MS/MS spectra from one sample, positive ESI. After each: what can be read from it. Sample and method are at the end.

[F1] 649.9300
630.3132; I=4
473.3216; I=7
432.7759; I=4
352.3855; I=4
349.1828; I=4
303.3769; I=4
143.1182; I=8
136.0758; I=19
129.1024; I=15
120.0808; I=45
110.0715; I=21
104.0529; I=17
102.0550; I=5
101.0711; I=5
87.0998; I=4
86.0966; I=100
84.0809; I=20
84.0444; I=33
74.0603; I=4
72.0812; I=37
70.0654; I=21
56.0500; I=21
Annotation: Small ions: 143.1182 C7H15N2O+, 136.0758 C8H10NO+, 120.0808 C8H10N+, 110.0715 C5H8N3+, 102.0550 C4H8NO2+, 101.0711 C4H9N2O+, 86.0966 C5H12N+, 84.0809 C5H10N+, 84.0444 C4H6NO+, 72.0812 C4H10N+, 70.0654 C4H8N+, 56.0500 C3H6N+. No confident formula. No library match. Retention time: 5.2 min.

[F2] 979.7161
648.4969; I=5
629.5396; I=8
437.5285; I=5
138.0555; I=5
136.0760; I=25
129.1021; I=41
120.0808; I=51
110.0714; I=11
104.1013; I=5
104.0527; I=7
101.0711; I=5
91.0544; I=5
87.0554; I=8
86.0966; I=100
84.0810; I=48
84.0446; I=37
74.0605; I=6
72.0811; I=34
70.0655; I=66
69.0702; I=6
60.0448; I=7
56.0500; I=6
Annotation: Small ions: 138.0555 C7H8NO2+, 136.0760 C8H10NO+, 120.0808 C8H10N+, 110.0714 C5H8N3+, 101.0711 C4H9N2O+, 91.0544 C7H7+, 87.0554 C3H7N2O+, 86.0966 C5H12N+, 84.0810 C5H10N+, 84.0446 C4H6NO+, 74.0605 C3H8NO+, 72.0811 C4H10N+, 70.0655 C4H8N+, 69.0702 C5H9+, 60.0448 C2H6NO+, 56.0500 C3H6N+. No confident formula. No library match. Retention time: 5.5 min.

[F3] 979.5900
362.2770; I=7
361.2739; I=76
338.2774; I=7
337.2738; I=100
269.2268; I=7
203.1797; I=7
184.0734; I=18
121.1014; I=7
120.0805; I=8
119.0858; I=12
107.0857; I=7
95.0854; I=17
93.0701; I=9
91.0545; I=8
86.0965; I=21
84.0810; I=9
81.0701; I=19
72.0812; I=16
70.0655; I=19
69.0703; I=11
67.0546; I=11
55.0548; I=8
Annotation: Small ions: 121.1014 C9H13+, 120.0805 C8H10N+, 119.0858 C9H11+, 107.0857 C8H11+, 95.0854 C7H11+, 93.0701 C7H9+, 91.0545 C7H7+, 86.0965 C5H12N+, 84.0810 C5H10N+, 81.0701 C6H9+, 72.0812 C4H10N+, 70.0655 C4H8N+, 69.0703 C5H9+, 67.0546 C5H7+, 55.0548 C4H7+. No confident formula. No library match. Retention time: 5.8 min.

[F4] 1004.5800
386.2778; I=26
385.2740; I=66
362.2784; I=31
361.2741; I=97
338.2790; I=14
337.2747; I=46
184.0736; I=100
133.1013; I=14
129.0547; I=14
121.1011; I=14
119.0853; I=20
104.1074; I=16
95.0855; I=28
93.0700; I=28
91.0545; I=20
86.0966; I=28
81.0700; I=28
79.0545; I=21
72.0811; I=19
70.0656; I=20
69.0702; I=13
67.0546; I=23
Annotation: Small ions: 133.1013 C10H13+, 129.0547 C6H9O3+, 121.1011 C9H13+, 119.0853 C9H11+, 104.1074 C5H14NO+, 95.0855 C7H11+, 93.0700 C7H9+, 91.0545 C7H7+, 86.0966 C5H12N+, 81.0700 C6H9+, 79.0545 C6H7+, 72.0811 C4H10N+, 70.0656 C4H8N+, 69.0702 C5H9+, 67.0546 C5H7+. No confident formula. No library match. Retention time: 5.9 min.

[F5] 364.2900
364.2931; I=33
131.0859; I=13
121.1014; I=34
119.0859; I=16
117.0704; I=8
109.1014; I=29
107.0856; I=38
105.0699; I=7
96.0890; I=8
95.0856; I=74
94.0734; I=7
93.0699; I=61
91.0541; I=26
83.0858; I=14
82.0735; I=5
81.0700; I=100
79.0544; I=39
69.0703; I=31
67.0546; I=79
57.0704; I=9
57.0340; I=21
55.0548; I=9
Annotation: Small ions: 131.0859 C10H11+, 121.1014 C9H13+, 119.0859 C9H11+, 117.0704 C9H9+, 109.1014 C8H13+, 107.0856 C8H11+, 105.0699 C8H9+, 95.0856 C7H11+, 93.0699 C7H9+, 91.0541 C7H7+, 83.0858 C6H11+, 81.0700 C6H9+, 79.0544 C6H7+, 69.0703 C5H9+, 67.0546 C5H7+, 57.0704 C4H9+, 57.0340 C3H5O+, 55.0548 C4H7+. No confident formula. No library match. Retention time: 6.1 min.

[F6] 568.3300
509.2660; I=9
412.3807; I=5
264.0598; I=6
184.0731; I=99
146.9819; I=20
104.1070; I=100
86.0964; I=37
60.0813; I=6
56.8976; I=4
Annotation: Small ions: 104.1070 C5H14NO+, 86.0964 C5H12N+, 60.0813 C3H10N+. No confident formula. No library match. Retention time: 6.8 min.

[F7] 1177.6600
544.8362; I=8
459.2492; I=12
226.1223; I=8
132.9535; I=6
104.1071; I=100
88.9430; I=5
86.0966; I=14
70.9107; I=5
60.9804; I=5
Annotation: Best ion formula, uncertain: C56H104N2NaO18P2+. Retention time: 6.9 min.
Annotated peaks: m/z 86.0966 C5H12N+ | m/z 104.1071 C5H14NO+ | m/z 226.1223 C15H16NO+

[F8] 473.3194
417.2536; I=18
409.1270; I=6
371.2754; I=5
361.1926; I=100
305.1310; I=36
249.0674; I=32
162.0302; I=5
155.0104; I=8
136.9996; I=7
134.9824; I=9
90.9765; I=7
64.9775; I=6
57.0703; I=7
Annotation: C29H46O3P+; most likely C29H45O3P as [M+H]+. No structure assigned. Likely class: Benzene and substituted derivatives. Confidence 0.89. Retention time: 8.9 min.
Structure candidates for C29H45O3P [M+H]+, most likely first: CC(C)(C)c1ccc(OP(C)(=O)Oc2ccc(C(C)(C)C)cc2C(C)(C)C)c(C(C)(C)C)c1 (0.25) | bis(2,4-ditert-butylphenyl) methyl phosphite, COP(Oc1ccc(C(C)(C)C)cc1C(C)(C)C)Oc1ccc(C(C)(C)C)cc1C(C)(C)C (0.14) | Cc1cc(C(C)(C)C)c(OP(O)Oc2ccc(C(C)(C)C)cc2C(C)(C)C)c(C(C)(C)C)c1 (0.11) | something else (0.50)
Annotated peaks: m/z 57.0703 C4H9+ | m/z 249.0674 C13H14O3P+ | m/z 305.1310 C17H22O3P+ | m/z 361.1926 C21H30O3P+

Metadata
Sample origin: Mus musculus
MS platform: Q Exactive
Preparation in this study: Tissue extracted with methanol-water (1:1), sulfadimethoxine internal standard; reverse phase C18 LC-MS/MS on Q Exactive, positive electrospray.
Material: duodenum
Method: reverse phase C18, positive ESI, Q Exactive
Extract: methanol-water (1:1)
Project: ABX 3D Mouse Plates 1-16
MassIVE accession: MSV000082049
